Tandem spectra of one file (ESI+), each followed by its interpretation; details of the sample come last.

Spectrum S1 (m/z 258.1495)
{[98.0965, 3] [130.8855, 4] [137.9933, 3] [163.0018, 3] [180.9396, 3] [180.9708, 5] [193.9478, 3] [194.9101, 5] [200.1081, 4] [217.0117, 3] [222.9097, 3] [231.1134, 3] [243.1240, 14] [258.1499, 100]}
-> Tentative composition C16H20NO2+. Retention 360 s.

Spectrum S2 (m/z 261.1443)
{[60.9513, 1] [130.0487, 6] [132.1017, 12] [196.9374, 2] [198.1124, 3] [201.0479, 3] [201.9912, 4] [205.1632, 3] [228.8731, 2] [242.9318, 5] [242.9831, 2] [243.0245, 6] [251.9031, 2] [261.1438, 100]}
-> C11H21N2O5+; most likely C11H20N2O5 as [M+H]+. No structure assigned. Retention 360 s.

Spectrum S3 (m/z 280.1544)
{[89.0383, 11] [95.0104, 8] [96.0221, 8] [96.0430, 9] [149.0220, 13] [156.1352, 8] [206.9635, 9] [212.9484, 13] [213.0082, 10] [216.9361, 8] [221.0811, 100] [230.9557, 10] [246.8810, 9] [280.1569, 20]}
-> Tentative composition C15H22NO4+. (p = 0.71). Retention 361 s.
Peaks:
89.0383: C7H5+
221.0811: C12H13O4+ loss of C3H9N
280.1569: C15H22NO4+ precursor

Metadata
Sample origin: Mus musculus
Mass spectrometer: 6545 Q-TOF LC/MS
Run details: latitude and longitude as deposited: 40.00 N, 83.02 W; extract: chloroform-methanol-water (1:3:1); material: bronchoalveolar lavage fluid; treatment: LPS ARDS plus IL10 engineered EVs; health: ARDS model
Study: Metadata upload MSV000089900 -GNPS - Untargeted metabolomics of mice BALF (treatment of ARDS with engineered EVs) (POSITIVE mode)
